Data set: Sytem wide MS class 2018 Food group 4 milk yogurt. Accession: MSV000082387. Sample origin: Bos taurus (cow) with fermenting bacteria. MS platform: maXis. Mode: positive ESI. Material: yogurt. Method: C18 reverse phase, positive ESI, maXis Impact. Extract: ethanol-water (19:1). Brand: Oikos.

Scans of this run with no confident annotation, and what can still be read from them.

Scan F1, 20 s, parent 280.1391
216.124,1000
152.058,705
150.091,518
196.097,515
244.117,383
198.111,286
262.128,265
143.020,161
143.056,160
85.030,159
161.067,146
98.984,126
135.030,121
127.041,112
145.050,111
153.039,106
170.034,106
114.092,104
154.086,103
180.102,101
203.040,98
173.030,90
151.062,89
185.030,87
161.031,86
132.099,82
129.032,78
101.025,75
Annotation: Likely formula C11H21NO7 ([M+H]+, ion C11H22NO7+).

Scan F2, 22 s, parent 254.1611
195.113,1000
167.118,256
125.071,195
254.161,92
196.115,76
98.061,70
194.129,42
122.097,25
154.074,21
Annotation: Tentatively Verpacamide A, NC(N)=NCCCC1NC(=O)C2CCCN2C1=O or a related isomer (C11H19N5O2, [M+H]+). Class: Carboxylic acids and derivatives.
Peak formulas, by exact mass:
- 98.061 C5H8NO+
- 125.071 C6H9N2O+
- 167.118 C9H15N2O+ (loss of C2H5N3O)
- 194.129 C10H16N3O+ (loss of CH4N2O)
- 195.113 C10H15N2O2+ (loss of CH5N3)
- 254.161 C11H20N5O2+ (precursor)
Candidates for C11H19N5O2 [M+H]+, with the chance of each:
- 0.68 Verpacamide A, NC(N)=NCCCC1NC(=O)C2CCCN2C1=O
- 0.32 none of these

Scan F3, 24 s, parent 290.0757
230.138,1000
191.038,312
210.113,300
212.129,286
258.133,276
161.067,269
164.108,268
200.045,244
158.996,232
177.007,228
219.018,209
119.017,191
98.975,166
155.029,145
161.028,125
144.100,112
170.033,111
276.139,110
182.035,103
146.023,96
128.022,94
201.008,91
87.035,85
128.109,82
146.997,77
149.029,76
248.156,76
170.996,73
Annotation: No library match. Formula: undetermined.
